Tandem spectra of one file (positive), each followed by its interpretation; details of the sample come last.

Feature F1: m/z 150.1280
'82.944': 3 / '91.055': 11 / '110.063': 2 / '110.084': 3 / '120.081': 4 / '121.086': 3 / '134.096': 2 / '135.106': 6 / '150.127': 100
Ion formula C10H16N+; adduct and structure open. A better scan would help confirm this. Confidence 0.94. RT 877 s.
Fragment ions: m/z 91.055 C7H7+ (loss of C3H9N); m/z 120.081 C8H10N+ (loss of C2H6); m/z 134.096 C9H12N+ (loss of CH4); m/z 150.127 precursor

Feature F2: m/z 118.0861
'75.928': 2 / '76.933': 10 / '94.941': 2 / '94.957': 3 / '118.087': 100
Ion formula C5H12NO2+; adduct and structure open. RT 880 s.

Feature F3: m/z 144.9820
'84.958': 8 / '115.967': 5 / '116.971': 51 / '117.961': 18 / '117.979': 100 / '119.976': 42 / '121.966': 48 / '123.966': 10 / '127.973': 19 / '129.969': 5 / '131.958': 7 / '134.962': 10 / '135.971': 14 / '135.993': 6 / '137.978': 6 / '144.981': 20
Likely inorganic or metal-containing ion. Confidence 0.80. RT 881 s.

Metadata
Species: Mus musculus
Mass spectrometer: Bruker impact HD (Q-TOF)
Sample metadata: time: embryonic day 17.5
Project: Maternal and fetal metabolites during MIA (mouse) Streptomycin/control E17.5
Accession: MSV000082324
